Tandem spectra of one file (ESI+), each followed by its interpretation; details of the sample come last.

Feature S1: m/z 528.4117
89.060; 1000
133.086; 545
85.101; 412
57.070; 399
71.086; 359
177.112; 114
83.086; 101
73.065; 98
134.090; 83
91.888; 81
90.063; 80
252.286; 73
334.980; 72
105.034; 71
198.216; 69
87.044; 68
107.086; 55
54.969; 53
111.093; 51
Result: [M+NH4]+ of C26H54O9; a weak lead is CCCCCCCCCCOCCOCCOCCOCCOCCOCCOCCOCCO or something close to it. Likely class: Organooxygen compounds. Estimated probability 0.69. Observed at 311 s.
Peak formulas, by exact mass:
- 57.070: C4H9+
- 71.086: C5H11+
- 73.065: C4H9O+
- 83.086: C6H11+
- 85.101: C6H13+
- 87.044: C4H7O2+
- 89.060: C4H9O2+
- 105.034: C7H5O+
- 107.086: C8H11+
- 133.086: C6H13O3+
- 177.112: C8H17O4+
Chance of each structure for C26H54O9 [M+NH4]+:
- CCCCCCCCCCOCCOCCOCCOCCOCCOCCOCCOCCO, p=0.69
- something else, p=0.31

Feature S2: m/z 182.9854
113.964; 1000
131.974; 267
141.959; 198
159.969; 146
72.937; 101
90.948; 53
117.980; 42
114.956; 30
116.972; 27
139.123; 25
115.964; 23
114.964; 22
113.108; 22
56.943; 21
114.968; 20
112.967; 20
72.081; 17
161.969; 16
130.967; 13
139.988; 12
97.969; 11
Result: Reads as inorganic or metal-containing ion. Estimated probability 0.80. Observed at 322 s.

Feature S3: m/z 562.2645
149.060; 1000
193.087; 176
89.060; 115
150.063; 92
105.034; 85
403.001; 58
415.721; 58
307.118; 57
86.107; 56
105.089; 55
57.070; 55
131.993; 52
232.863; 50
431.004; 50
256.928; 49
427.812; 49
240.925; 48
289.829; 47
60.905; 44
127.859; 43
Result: Best ion formula, uncertain: C29H40NO10+. Estimated probability 0.72. Observed at 319 s.
Peak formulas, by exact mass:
- 57.070: C4H9+
- 89.060: C4H9O2+
- 105.034: C7H5O+
- 149.060: C9H9O2+
- 193.087: C11H13O3+
- 307.118: C16H19O6+
Chance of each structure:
- COC(=O)CC(O)(CCCC(C)(O)CO)C(=O)OC1C(OC)=CC23CCCN2CCc2cc4c(cc2C13)OCO4 as [M+H]+, p=0.11
- CC(=O)OC12COC1CC(O)C1(C)C(=O)C(=O)C=C(C)C(O)CC(C(C)(C)OC(=O)c3ccccc3)C(O)C21 as [M+NH4]+, p=0.03
- something else, p=0.86

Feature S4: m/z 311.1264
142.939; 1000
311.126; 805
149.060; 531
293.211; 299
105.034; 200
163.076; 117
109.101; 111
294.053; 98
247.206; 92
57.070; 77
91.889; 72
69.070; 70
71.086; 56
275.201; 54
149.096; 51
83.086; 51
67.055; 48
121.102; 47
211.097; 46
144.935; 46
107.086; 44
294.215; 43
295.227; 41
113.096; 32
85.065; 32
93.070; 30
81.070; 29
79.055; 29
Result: Fragments with one fitting formula: 149.096 C10H13O+, 109.101 C8H13+, 83.086 C6H11+, 71.086 C5H11+, 69.070 C5H9+. Observed at 311 s.

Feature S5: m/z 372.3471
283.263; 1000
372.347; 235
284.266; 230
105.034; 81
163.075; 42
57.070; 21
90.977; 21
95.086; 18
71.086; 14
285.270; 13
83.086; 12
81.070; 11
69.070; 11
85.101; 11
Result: Likely 2-hexadecanoyloxyethyl-(2-hydroxyethyl)-dimethylazanium, CCCCCCCCCCCCCCCC(=O)OCC[N+](C)(C)CCO or a close isomer (C22H46NO3, [M]+). Estimated probability 0.81. Observed at 323 s.
Peak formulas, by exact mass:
- 283.263: C18H35O2+
- 372.347: precursor
Chance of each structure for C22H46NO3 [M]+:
- 2-hexadecanoyloxyethyl-(2-hydroxyethyl)-dimethylazanium, CCCCCCCCCCCCCCCC(=O)OCC[N+](C)(C)CCO, p=0.81
- something else, p=0.19

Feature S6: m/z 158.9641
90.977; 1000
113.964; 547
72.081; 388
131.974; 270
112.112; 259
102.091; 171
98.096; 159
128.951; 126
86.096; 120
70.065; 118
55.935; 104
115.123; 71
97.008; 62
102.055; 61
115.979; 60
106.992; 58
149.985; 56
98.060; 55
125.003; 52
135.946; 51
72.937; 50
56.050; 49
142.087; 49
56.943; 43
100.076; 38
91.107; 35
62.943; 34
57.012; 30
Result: No annotation. Observed at 322 s.

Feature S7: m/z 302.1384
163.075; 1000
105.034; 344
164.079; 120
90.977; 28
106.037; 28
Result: [M+NH4]+ of C17H16O4, probably CC(COC(=O)c1ccccc1)OC(=O)c1ccccc1. Likely class: Benzene and substituted derivatives. Estimated probability 0.81. Observed at 323 s.
Peak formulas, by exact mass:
- 105.034: C7H5O+ benzoyl
- 163.075: C10H11O2+
Chance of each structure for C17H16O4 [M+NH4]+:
- CC(COC(=O)c1ccccc1)OC(=O)c1ccccc1, p=0.81
- something else, p=0.19

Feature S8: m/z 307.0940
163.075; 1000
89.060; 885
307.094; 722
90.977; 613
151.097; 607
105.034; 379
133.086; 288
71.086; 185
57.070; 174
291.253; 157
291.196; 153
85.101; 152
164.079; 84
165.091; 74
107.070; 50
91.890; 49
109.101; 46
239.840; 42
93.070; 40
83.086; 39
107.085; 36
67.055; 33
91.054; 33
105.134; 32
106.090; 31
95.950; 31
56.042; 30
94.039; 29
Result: C17H16NaO4+; most likely C17H16O4 as [M+Na]+. No structure assigned. Estimated probability 0.74. Observed at 323 s.
Peak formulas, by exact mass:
- 57.070: C4H9+
- 71.086: C5H11+
- 93.070: C7H9+
- 105.034: C7H5O+
- 163.075: C10H11O2+
- 165.091: C10H13O2+
- 307.094: precursor

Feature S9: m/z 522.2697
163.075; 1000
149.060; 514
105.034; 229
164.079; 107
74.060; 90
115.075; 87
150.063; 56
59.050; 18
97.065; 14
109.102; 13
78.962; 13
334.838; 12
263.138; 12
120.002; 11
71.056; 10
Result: Fragments with one fitting formula: 115.075 C6H11O2+, 74.060 C3H8NO+. Observed at 315 s.

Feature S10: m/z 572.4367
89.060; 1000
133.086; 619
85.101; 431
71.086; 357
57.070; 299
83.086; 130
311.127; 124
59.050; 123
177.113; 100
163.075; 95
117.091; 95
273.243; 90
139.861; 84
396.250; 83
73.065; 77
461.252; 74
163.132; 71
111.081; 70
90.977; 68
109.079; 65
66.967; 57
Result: [M+NH4]+ of C28H58O10; a weak lead is CCCCCCCCCCOCCOCCOCCOCCOCCOCCOCCOCCOCCO or something close to it. Likely class: Organooxygen compounds. Estimated probability 0.51. Observed at 311 s.
Peak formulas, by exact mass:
- 57.070: C4H9+
- 59.050: C3H7O+
- 71.086: C5H11+
- 73.065: C4H9O+
- 83.086: C6H11+
- 85.101: C6H13+
- 89.060: C4H9O2+
- 111.081: C7H11O+
- 117.091: C6H13O2+
- 133.086: C6H13O3+
- 163.075: C10H11O2+
- 163.132: C8H19O3+
- 177.113: C8H17O4+
- 273.243: C16H33O3+
Chance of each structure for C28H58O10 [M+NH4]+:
- CCCCCCCCCCOCCOCCOCCOCCOCCOCCOCCOCCOCCO, p=0.51
- CC(C)CCCCCCCOCCOCCOCCOCCOCCOCCOCCOCCOCCO, p=0.04
- something else, p=0.45

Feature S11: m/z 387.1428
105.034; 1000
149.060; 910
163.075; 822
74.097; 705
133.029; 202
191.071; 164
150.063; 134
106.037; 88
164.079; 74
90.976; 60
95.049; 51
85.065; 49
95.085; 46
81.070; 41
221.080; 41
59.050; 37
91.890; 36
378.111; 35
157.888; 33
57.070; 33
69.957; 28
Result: Best ion formula, uncertain: C21H23O7+. Another ion of the same compound would help confirm this. Estimated probability 0.52. Observed at 317 s.
Peak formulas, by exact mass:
- 81.070: C6H9+
- 85.065: C5H9O+
- 95.049: C6H7O+
- 95.085: C7H11+
- 105.034: C7H5O+
- 133.029: C8H5O2+
- 149.060: C9H9O2+
- 163.075: C10H11O2+
- 191.071: C11H11O3+

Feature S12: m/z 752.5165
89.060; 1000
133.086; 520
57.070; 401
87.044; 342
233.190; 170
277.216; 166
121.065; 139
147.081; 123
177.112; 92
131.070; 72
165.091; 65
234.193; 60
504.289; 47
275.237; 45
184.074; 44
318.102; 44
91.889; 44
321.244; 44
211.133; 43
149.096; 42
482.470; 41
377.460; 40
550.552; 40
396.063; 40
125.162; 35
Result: [M+NH4]+ of C38H70O13, probably CC(C)(C)CC(C)(C)c1ccc(OCCOCCOCCOCCOCCOCCOCCOCCOCCOCCOCCOCCO)cc1. Likely class: Benzene and substituted derivatives. Estimated probability 0.74. Observed at 324 s.
Peak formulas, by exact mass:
- 57.070: C4H9+
- 87.044: C4H7O2+
- 89.060: C4H9O2+
- 121.065: C8H9O+
- 131.070: C6H11O3+
- 133.086: C6H13O3+
- 147.081: C10H11O+
- 149.096: C10H13O+
- 165.091: C10H13O2+
- 177.112: C8H17O4+
- 211.133: C12H19O3+
- 233.190: C16H25O+
- 275.237: C19H31O+
- 277.216: C18H29O2+
Chance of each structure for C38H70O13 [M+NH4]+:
- CC(C)(C)CC(C)(C)c1ccc(OCCOCCOCCOCCOCCOCCOCCOCCOCCOCCOCCOCCO)cc1, p=0.74
- CCCCCCCCc1ccc(OCCOCCOCCOCCOCCOCCOCCOCCOCCOCCOCCOCCO)cc1, p=0.04
- something else, p=0.22

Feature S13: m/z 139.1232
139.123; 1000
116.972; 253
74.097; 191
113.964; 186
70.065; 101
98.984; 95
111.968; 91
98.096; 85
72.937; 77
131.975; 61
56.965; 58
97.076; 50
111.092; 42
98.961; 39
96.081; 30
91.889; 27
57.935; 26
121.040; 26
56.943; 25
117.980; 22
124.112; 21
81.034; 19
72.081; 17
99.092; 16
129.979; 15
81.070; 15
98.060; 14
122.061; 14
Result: Best ion formula, uncertain: C8H15N2+. The call may need more than this one scan. Observed at 315 s.

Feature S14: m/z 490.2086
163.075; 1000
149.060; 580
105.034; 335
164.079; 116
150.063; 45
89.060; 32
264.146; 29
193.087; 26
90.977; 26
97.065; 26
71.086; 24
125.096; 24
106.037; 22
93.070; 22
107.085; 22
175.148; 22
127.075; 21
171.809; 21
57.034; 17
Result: No confident match or formula. Observed at 321 s.

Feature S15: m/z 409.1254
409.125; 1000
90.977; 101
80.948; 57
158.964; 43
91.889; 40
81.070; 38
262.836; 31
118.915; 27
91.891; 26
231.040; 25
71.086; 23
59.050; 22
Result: The ion is C21H22NaO7+. Another ion of the same compound would help confirm this. Observed at 317 s.

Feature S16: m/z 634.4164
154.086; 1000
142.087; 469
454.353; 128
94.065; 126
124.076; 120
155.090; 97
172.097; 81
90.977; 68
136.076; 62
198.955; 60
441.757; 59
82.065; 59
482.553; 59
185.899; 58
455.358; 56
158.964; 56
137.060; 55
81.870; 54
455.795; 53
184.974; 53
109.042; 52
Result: Precursor loses C6H12O6 to 454.353. Fragments with one fitting formula: 172.097 C8H14NO3+, 154.086 C8H12NO2+, 142.087 C7H12NO2+, 137.060 C8H9O2+, 136.076 C8H10NO+, 124.076 C7H10NO+, 94.065 C6H8N+, 82.065 C5H8N+. Tentative formulas, best first: C32H60NO11+ (58% of fragment height). Observed at 324 s.

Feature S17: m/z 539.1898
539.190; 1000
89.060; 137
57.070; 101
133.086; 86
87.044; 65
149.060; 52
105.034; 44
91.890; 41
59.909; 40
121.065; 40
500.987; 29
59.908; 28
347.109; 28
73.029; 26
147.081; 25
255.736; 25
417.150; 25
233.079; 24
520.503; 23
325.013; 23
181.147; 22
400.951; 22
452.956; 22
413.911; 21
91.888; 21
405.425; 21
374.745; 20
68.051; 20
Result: C27H32NaO10+; most likely C27H32O10 as [M+Na]+. No structure assigned. Likely class: Benzene and substituted derivatives. Another ion of the same compound would help confirm this. Estimated probability 0.87. Observed at 319 s.
Peak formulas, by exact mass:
- 57.070: C4H9+
- 73.029: C3H5O2+
- 87.044: C4H7O2+
- 89.060: C4H9O2+
- 105.034: C7H5O+
- 121.065: C8H9O+
- 133.086: C6H13O3+
- 147.081: C10H11O+
- 149.060: C9H9O2+
- 233.079: C11H14NaO4+
- 347.109: C16H20NaO7+
- 539.190: precursor

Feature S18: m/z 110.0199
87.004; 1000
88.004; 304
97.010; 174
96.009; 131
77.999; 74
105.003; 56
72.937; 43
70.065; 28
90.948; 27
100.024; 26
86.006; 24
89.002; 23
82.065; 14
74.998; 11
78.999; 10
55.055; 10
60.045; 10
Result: Reads as magnesium adduct ion (MgC2H4N3O+). Estimated probability 0.91. Observed at 314 s.

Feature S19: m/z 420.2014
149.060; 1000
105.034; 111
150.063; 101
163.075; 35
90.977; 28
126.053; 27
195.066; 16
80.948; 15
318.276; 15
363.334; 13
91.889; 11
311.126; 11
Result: [M+NH4]+ of C22H26O7, probably 2-[2-[2-(2-benzoyloxyethoxy)ethoxy]ethoxy]ethyl benzoate, O=C(OCCOCCOCCOCCOC(=O)c1ccccc1)c1ccccc1. Likely class: Benzene and substituted derivatives. Estimated probability 0.76. Observed at 313 s.
Peak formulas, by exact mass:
- 105.034: C7H5O+ benzoyl
- 149.060: C9H9O2+
Chance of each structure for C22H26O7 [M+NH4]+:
- 2-[2-[2-(2-benzoyloxyethoxy)ethoxy]ethoxy]ethyl benzoate, O=C(OCCOCCOCCOCCOC(=O)c1ccccc1)c1ccccc1, p=0.76
- something else, p=0.24

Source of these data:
Organism: Homo sapiens
Instrument: Q Exactive
Preparation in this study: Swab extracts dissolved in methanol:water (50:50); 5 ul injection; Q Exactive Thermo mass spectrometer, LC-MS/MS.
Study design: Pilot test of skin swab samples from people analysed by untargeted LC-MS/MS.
Material: skin swab
Extract: methanol:water (50:50)
Method: Q Exactive, LC-MS/MS
Dataset: CMI Loreal pilot swab samples test
